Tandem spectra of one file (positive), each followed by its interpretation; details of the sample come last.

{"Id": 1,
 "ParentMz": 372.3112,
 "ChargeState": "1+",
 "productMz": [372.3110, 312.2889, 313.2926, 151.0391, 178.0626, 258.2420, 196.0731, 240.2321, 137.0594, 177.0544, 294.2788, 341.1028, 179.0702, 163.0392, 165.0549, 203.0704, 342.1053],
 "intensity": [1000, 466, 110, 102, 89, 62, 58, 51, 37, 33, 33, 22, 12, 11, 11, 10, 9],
 "ann": ["C21H42NO4+ precursor", "C19H38NO2+ (loss of C2H4O2)", "", "", "", "C15H32NO2+", "", "C15H30NO+", "C8H9O2+", "", "C19H36NO+ (loss of C2H6O3)", "", "", "", "", "", ""]}
Interpretation: Tentative composition C21H42NO4+. RT 192 s.

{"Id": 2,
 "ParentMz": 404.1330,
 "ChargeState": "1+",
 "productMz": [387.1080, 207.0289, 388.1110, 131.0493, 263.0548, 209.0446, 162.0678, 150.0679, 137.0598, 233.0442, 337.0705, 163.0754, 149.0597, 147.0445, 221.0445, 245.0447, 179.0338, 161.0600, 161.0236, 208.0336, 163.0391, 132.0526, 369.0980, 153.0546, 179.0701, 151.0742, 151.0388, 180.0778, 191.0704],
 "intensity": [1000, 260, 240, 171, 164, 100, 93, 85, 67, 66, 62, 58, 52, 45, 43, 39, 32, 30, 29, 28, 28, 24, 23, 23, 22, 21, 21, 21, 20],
 "ann": ["C20H19O8+ (loss of NH3)", "C10H7O5+", "", "C9H7O+", "C13H11O6+", "C10H9O5+", "", "", "C8H9O2+", "C12H9O5+", "C19H13O6+ (loss of CH9NO2)", "C10H11O2+", "C9H9O2+", "C9H7O2+", "C11H9O5+", "", "", "", "", "", "", "", "", "", "", "", "", "", ""]}
Interpretation: [M+NH4]+ of C20H18O8; probably Cleomiscosin A, COc1cc(C2Oc3c(OC)cc4ccc(=O)oc4c3OC2CO)ccc1O or a near isomer. Likely class: Coumarinolignans. RT 193 s.
Ranked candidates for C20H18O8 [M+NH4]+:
- Cleomiscosin A, COc1cc(C2Oc3c(OC)cc4ccc(=O)oc4c3OC2CO)ccc1O 0.35
- Cleomiscosin B, COc1cc(C2Oc3c(c(OC)cc4ccc(=O)oc34)OC2CO)ccc1O 0.19
- COc1ccc(C2Oc3c(OC)cc4ccc(=O)oc4c3OC2CO)cc1O 0.05
- not listed 0.41

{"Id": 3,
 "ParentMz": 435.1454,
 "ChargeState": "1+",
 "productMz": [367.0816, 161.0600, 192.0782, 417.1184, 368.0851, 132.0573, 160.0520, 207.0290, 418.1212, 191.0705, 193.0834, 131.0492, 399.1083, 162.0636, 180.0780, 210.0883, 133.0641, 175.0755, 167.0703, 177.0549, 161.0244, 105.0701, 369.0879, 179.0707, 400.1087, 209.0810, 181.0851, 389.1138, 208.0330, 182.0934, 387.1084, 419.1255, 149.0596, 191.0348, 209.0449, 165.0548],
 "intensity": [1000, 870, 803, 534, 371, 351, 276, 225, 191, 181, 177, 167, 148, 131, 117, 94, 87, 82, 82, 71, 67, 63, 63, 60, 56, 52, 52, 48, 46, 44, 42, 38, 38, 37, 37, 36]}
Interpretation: Mass differences fit C5H8 to 367.0816. By mass alone: 105.0701 C8H9+. Tentative formulas, best first: C14H31N2O9S2+ (score 0.13, explains 89%); C23H20FN4O4+ (score 0.13, explains 89%). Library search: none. RT 195 s.

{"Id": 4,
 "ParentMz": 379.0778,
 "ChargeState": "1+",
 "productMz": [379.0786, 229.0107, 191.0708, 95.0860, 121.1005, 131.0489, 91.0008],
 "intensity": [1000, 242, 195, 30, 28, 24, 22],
 "ann": ["C19H16NaO7+ precursor", "C10H6NaO5+", "C11H11O3+", "C7H11+", "", "C9H7O+", ""]}
Interpretation: Tentative composition C19H16NaO7+. RT 196 s.
Ranked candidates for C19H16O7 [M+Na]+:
- COc1cc(C2COc3c(c(OC)cc4ccc(=O)oc34)O2)ccc1O 0.19
- not listed 0.81

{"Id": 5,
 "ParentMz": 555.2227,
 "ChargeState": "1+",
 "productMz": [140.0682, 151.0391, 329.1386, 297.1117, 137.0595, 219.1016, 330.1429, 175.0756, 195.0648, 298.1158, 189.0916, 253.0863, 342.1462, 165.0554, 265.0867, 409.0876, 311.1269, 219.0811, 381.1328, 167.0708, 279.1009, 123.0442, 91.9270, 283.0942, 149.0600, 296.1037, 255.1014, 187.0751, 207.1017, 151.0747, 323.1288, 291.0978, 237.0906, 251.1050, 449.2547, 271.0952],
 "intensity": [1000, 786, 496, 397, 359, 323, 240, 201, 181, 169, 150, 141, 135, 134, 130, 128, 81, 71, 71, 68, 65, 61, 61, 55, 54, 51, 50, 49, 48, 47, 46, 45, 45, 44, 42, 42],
 "ann": ["", "C8H7O3+", "C19H21O5+", "C18H17O4+", "C8H9O2+", "C13H15O3+", "", "C11H11O2+", "C10H11O4+", "", "C12H13O2+", "C16H13O3+", "C20H22O5+•", "C9H9O3+", "C17H13O3+", "", "C19H19O4+", "C16H11O+", "C22H21O6+", "C9H11O3+", "C18H15O3+", "C7H7O2+", "", "", "C9H9O2+", "", "C16H15O3+", "C12H11O2+", "C12H15O3+", "C9H11O2+", "C20H19O4+", "", "C16H13O2+", "C17H15O2+", "", "C16H15O4+"]}
Interpretation: C30H35O10+; most likely C30H34O10 as [M+H]+. No structure assigned. RT 197 s.
Ranked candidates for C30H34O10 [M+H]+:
- COc1cc(C(=O)C(CO)Oc2ccc(C3Oc4c(OC)cc(CCCO)cc4C3CO)cc2OC)ccc1O (in silico) 0.15
- not listed 0.85

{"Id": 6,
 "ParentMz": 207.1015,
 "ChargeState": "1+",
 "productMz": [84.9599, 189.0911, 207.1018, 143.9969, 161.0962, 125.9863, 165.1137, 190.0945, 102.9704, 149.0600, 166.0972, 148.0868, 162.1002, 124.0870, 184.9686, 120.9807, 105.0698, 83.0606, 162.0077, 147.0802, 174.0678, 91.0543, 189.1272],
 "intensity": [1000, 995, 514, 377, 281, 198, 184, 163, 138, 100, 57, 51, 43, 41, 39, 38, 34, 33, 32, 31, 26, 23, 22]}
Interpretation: Tentative composition C12H15O3+. Some main peaks are unassigned, so the spectrum may be mixed. RT 199 s.

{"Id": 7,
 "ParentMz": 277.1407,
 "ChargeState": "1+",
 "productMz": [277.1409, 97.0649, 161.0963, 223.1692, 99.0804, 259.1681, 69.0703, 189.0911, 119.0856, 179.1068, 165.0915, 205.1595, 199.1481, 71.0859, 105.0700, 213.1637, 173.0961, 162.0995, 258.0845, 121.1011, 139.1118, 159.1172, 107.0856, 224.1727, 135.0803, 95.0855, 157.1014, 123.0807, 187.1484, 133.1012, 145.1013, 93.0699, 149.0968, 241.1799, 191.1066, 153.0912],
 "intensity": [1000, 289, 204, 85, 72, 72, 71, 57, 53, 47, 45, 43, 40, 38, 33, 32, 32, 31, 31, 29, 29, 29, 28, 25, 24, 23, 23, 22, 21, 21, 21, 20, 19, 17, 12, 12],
 "ann": ["C14H22NaO4+ precursor", "C6H9O+", "C11H13O+", "", "C6H11O+", "", "C5H9+", "C12H13O2+ (loss of C2H9NaO2)", "C9H11+", "C11H15O2+ (loss of C3H7NaO2)", "C10H13O2+", "", "", "C5H11+", "C8H9+", "", "C12H13O+", "", "", "C9H13+", "C9H15O+", "C12H15+", "C8H11+", "", "C9H11O+", "C7H11+", "C12H13+", "C8H11O+", "", "C10H13+", "C11H13+", "C7H9+", "C10H13O+", "", "C12H15O2+ (loss of C2H7NaO2)", "C9H13O2+"]}
Interpretation: Tentative composition C14H22NaO4+. RT 201 s.

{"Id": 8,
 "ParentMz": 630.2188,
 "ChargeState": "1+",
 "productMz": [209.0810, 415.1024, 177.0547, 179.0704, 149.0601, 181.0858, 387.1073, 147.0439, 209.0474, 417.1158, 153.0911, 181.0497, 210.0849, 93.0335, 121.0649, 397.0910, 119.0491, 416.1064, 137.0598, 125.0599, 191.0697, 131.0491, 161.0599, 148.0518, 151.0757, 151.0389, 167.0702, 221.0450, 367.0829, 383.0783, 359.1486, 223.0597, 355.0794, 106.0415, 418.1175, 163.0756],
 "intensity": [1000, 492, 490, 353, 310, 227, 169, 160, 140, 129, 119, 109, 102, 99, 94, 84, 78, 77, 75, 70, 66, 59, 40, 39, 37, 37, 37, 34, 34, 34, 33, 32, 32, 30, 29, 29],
 "ann": ["C11H13O4+", "C21H19O9+", "C10H9O3+", "C10H11O3+", "C9H9O2+", "C10H13O3+", "C20H19O8+", "C9H7O2+", "C13H7NO2+•", "C21H21O9+", "C9H13O2+", "C9H9O4+", "", "C6H5O+", "C8H9O+", "C21H17O8+", "C8H7O+", "", "C8H9O2+", "C7H9O2+", "C11H11O3+", "C9H7O+", "C10H9O2+", "", "", "", "", "", "", "", "", "", "", "", "", ""]}
Interpretation: Tentative composition C31H36NO13+. RT 202 s.

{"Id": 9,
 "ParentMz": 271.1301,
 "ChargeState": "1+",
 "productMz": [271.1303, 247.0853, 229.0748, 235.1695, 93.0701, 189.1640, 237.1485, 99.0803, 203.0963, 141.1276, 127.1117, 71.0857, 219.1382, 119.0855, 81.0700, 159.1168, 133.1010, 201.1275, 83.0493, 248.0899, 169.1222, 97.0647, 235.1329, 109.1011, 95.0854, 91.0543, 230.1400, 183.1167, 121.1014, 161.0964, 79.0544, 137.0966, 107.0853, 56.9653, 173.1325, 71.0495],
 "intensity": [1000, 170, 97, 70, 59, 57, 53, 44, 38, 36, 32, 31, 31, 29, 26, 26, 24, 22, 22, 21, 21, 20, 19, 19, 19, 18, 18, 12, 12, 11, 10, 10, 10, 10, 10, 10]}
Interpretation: Tentative composition C15H20NaO3+. Another ion of the same compound would help confirm this. RT 203 s.

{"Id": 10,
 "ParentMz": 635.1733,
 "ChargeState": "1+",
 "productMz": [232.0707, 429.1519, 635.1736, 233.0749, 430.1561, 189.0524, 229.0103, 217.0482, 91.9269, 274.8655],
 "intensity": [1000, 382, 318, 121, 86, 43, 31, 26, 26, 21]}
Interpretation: Tentative composition C28H34NaO15+. The selected precursor is its M+2 isotope peak. RT 204 s.

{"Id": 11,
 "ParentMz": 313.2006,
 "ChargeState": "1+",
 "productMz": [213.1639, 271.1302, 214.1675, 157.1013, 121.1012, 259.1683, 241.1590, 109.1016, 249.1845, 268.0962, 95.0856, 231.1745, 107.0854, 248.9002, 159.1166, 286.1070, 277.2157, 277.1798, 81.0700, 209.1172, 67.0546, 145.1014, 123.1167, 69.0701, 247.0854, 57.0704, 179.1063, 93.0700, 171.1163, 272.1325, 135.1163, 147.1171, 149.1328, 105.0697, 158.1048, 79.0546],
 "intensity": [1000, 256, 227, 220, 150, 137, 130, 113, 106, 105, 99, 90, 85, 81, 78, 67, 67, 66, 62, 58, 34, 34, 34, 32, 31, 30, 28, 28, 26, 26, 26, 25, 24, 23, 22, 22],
 "ann": ["C16H21+", "", "", "C12H13+", "C9H13+", "C17H23O2+ (loss of 3 H2O)", "C17H21O+ (loss of H8O4)", "C8H13+", "C16H25O2+ (loss of CH2O2 + H2O)", "", "C7H11+", "C16H23O+ (loss of CH6O4)", "C8H11+", "", "C12H15+", "", "", "C17H25O3+ (loss of 2 H2O)", "C6H9+", "C12H17O3+", "", "", "", "", "", "", "", "", "", "", "", "", "", "", "", ""]}
Interpretation: C17H29O5+; most likely C17H28O5 as [M+H]+. No structure assigned. RT 205 s.

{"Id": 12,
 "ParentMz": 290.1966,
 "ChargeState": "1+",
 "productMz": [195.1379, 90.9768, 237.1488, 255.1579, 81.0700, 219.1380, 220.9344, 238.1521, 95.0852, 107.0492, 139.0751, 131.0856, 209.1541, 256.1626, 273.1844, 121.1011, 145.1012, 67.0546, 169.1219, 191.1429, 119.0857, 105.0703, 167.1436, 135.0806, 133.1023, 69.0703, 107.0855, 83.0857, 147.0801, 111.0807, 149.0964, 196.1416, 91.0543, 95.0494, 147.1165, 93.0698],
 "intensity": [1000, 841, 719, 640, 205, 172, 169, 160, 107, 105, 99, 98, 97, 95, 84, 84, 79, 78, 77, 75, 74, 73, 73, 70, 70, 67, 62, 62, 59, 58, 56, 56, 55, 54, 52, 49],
 "ann": ["C12H19O2+ (loss of C2H9NO3)", "", "C14H21O3+ (loss of 2 H2O + NH3)", "C14H23O4+ (loss of H2O + NH3)", "C6H9+", "C14H19O2+ (loss of H9NO3)", "", "", "C7H11+", "C7H7O+", "C8H11O2+", "C10H11+", "C13H21O2+ (loss of CH7NO3)", "", "", "C9H13+", "C11H13+", "C5H7+", "C10H17O2+", "C13H19O+ (loss of CH9NO4)", "C9H11+", "C8H9+", "C11H19O+", "C9H11O+", "", "C5H9+", "C8H11+", "C6H11+", "C10H11O+", "C7H11O+", "C10H13O+", "", "C7H7+", "C6H7O+", "C11H15+", "C7H9+"]}
Interpretation: Tentative composition C14H28NO5+. RT 208 s.

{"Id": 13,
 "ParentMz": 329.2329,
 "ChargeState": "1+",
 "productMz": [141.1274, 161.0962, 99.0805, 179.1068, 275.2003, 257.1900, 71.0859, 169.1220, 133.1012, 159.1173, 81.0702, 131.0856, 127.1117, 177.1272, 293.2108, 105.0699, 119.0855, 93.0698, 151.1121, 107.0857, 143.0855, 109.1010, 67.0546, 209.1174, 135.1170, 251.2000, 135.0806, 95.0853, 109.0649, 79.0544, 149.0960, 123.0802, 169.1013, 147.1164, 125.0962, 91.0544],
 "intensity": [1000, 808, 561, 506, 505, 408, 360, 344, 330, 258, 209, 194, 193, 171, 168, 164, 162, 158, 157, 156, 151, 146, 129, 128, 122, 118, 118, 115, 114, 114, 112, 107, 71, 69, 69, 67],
 "ann": ["C9H17O+", "C11H13O+", "C6H11O+", "C11H15O2+", "C18H27O2+ (loss of 3 H2O)", "C18H25O+ (loss of H8O4)", "C5H11+", "C10H17O2+", "C10H13+", "C12H15+", "C6H9+", "C10H11+", "C8H15O+", "C12H17O+", "C18H29O3+ (loss of 2 H2O)", "C8H9+", "C9H11+", "C7H9+", "C10H15O+", "C8H11+", "C11H11+", "C8H13+", "C5H7+", "", "C10H15+", "C16H27O2+ (loss of C2H6O3)", "C9H11O+", "C7H11+", "C7H9O+", "C6H7+", "C10H13O+", "C8H11O+", "C13H13+", "C11H15+", "C8H13O+", "C7H7+"]}
Interpretation: C18H33O5+; most likely C18H32O5 as [M+H]+. No structure assigned. RT 209 s.

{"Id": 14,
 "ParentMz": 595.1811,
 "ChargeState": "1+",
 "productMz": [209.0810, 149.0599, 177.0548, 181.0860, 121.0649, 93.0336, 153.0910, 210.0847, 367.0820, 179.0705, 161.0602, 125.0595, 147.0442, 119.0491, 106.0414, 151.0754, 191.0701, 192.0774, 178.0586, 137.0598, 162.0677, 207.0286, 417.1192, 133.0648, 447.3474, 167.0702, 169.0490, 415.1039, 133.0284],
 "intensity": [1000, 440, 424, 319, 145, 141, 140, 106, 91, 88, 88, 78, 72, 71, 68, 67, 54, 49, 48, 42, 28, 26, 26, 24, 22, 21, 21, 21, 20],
 "ann": ["C11H13O4+", "C9H9O2+", "C10H9O3+", "C10H13O3+", "C8H9O+", "C6H5O+", "C9H13O2+", "", "C20H15O7+", "C10H11O3+", "C10H9O2+", "C7H9O2+", "C9H7O2+", "C8H7O+", "", "C9H11O2+", "C11H11O3+", "", "", "C8H9O2+", "", "", "", "", "", "", "", "", ""]}
Interpretation: Tentative composition C31H31O12+. A better scan would help confirm this. RT 212 s.

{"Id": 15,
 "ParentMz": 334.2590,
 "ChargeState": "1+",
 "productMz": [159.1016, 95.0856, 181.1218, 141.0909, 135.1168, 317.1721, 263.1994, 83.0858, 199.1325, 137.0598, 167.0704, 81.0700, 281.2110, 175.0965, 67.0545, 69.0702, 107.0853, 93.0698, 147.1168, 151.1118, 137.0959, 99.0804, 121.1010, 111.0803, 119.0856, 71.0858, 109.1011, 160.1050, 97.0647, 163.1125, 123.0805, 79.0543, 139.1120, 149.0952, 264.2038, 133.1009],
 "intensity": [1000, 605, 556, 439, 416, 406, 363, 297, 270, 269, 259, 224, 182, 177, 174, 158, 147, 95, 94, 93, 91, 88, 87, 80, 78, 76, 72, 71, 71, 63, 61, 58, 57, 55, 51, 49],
 "ann": ["C8H15O3+", "C7H11+", "C11H17O2+", "C8H13O2+", "C10H15+", "", "C17H27O2+ (loss of H9NO3)", "C6H11+", "", "C8H9O2+", "C9H11O3+", "C6H9+", "C17H29O3+ (loss of 2 H2O + NH3)", "C8H15O4+", "C5H7+", "C5H9+", "C8H11+", "C7H9+", "C11H15+", "C10H15O+", "C9H13O+", "C6H11O+", "C9H13+", "C7H11O+", "C9H11+", "C5H11+", "C8H13+", "", "C6H9O+", "C11H15O+", "C8H11O+", "C6H7+", "C9H15O+", "C10H13O+", "", "C10H13+"]}
Interpretation: C17H36NO5+; most likely C17H32O5 as [M+NH4]+. No structure assigned. RT 212 s.

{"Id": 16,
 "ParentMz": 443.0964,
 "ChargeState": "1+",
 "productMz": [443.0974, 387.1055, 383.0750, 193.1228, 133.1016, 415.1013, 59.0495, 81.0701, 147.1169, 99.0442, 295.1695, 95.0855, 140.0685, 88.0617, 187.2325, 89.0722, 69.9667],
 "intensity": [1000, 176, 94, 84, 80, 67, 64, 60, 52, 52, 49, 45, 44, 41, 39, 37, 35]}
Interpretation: Mass differences fit CO to 415.1013, C2H4O2 to 383.0750. Tentative formulas, best first: C22H19O10+ (score 0.60, explains 69%). Assuming C22H19O10+: assigned ions: 415.1013 C21H19O9+, 387.1055 C20H19O8+, 383.0750 C20H15O8+, 133.1016 C10H13+, 99.0442 C5H7O2+, 95.0855 C7H11+, 81.0701 C6H9+, 59.0495 C3H7O+. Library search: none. RT 212 s.

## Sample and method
Organism or sample type: Mus musculus
Instrument: Q Exactive
Study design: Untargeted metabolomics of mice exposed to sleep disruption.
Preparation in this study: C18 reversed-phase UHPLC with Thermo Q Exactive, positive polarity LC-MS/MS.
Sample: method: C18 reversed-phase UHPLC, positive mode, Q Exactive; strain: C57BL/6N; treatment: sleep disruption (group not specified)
Study: ONR MouseStudy
